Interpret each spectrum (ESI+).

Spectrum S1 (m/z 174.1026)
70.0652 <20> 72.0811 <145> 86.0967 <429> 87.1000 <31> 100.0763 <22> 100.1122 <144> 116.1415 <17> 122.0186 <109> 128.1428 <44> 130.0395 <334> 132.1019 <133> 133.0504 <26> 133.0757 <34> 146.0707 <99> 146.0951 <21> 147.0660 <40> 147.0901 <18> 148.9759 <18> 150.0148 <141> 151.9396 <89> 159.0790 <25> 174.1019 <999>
Precursor loses C2H4 to 146.0707. Tentative composition C10H12N3+. This scan alone may not settle the call. Retention time: 7.2 min.

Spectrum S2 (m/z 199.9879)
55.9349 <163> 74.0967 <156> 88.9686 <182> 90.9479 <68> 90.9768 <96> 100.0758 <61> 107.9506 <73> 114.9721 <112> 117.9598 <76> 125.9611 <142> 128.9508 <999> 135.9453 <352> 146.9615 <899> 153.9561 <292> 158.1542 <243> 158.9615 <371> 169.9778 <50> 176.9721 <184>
Likely inorganic or metal-containing ion. (p = 0.80). Retention time: 7.2 min.

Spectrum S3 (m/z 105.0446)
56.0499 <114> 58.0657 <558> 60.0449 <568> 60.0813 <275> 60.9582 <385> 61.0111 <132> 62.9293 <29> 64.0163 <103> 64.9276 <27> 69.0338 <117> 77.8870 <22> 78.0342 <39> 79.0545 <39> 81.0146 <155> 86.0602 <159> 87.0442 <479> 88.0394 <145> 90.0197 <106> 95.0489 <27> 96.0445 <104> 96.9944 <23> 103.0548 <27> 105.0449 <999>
Tentative composition C6H5N2+. This ion alone may not settle the call. Retention time: 7.2 min.
